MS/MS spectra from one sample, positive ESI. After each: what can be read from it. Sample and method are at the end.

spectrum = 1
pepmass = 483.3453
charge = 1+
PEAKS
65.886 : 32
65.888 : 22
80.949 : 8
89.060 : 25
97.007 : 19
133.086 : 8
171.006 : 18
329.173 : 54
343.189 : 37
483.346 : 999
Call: [M+Na]+ of C29H48O4; a weak lead is 1-O-decyl 2-O-(9-methyldecyl) benzene-1,2-dicarboxylate, CCCCCCCCCCOC(=O)c1ccccc1C(=O)OCCCCCCCCC(C)C or something close to it. RT = 467 s Collision energy 27.5.
Peak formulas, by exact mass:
  m/z 329.173 C18H26NaO4+
  m/z 343.189 C19H28NaO4+
  m/z 483.346 C29H48NaO4+ precursor
Chance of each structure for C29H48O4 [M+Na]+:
  1-O-decyl 2-O-undecyl benzene-1,2-dicarboxylate, CCCCCCCCCCCOC(=O)c1ccccc1C(=O)OCCCCCCCCCC 30%
  1-O-decyl 2-O-(9-methyldecyl) benzene-1,2-dicarboxylate, CCCCCCCCCCOC(=O)c1ccccc1C(=O)OCCCCCCCCC(C)C 17%
  2-O-(8-methylnonyl) 1-O-undecyl benzene-1,2-dicarboxylate, CCCCCCCCCCCOC(=O)c1ccccc1C(=O)OCCCCCCCC(C)C 10%
  CC(C)CCCCCCCCOC(=O)c1ccccc1C(=O)OCCCCCCCC(C)C 8%
  not listed 35%

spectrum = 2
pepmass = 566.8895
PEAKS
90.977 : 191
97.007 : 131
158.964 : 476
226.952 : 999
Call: Likely inorganic or metal-containing ion. RT = 468 s Collision energy 27.5.

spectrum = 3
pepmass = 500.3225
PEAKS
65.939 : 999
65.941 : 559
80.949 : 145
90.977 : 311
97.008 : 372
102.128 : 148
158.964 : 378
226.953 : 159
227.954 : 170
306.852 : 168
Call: Low-mass fragments fit 102.128 C6H16N+. No confident formula. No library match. RT = 469 s Collision energy 27.5.

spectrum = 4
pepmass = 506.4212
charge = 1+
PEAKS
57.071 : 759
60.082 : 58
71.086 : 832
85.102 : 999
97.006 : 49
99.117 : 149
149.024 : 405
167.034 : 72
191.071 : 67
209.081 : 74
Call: Ion C31H56NO4+, likely [M+NH4]+ of C31H52O4; structure open. RT = 469 s Collision energy 27.5.
Peak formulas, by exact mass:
  m/z 57.071 C4H9+
  m/z 71.086 C5H11+
  m/z 85.102 C6H13+
  m/z 99.117 C7H15+
  m/z 149.024 C8H5O3+
  m/z 167.034 C8H7O4+
  m/z 191.071 C11H11O3+
  m/z 209.081 C11H13O4+

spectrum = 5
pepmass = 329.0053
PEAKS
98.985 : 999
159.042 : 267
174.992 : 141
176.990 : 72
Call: Tentative composition C9H19Cl3O4P+. What was isolated is the M+2 isotope of that ion. RT = 470 s Collision energy 27.5.

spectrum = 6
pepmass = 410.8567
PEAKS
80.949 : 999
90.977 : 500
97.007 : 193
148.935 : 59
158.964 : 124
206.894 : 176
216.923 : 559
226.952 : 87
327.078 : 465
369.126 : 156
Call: Likely salt cluster ion: C4H4O8Cl2Na7+. RT = 470 s Collision energy 27.5.

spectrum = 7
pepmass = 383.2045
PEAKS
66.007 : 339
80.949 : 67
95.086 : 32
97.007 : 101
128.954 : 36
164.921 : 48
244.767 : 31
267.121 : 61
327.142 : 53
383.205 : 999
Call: [M+Na]+ of C18H32O7; best candidate, uncertain: Tributyl citrate, CCCCOC(=O)CC(O)(CC(=O)OCCCC)C(=O)OCCCC. RT = 471 s Collision energy 27.5.
Peak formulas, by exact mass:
  m/z 95.086 C7H11+
  m/z 267.121 C12H20NaO5+
  m/z 327.142 C14H24NaO7+
  m/z 383.205 C18H32NaO7+ precursor
Chance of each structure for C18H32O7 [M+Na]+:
  Tributyl citrate, CCCCOC(=O)CC(O)(CC(=O)OCCCC)C(=O)OCCCC 65%
  tris(2-methylpropyl) 2-hydroxypropane-1,2,3-tricarboxylate, CC(C)COC(=O)CC(O)(CC(=O)OCC(C)C)C(=O)OCC(C)C 15%
  CCCCOC(=O)CC(O)(C(=O)O)C(CCCC)C(=O)OCCCC 3%
  not listed 17%

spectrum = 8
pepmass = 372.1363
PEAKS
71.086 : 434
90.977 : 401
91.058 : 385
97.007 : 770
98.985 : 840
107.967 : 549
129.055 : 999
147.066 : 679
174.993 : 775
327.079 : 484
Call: Neutral losses: C2H7N to 327.079. Low-mass fragments fit 147.066 C6H11O4+, 129.055 C6H9O3+, 71.086 C5H11+. No confident formula. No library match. The spectrum may be mixed. RT = 471 s Collision energy 27.5.

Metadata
Organism or sample type: Homo sapiens
Acquired on: Thermo Q Exactive Orbitrap
Sample: treatment: adipogenic differentiation cocktail; extract: hexane phase; time: day 19; method: hexane phase; reversed phase C18; positive mode; strain: TERT-hWA; material: Adipocyte spheroids
Title: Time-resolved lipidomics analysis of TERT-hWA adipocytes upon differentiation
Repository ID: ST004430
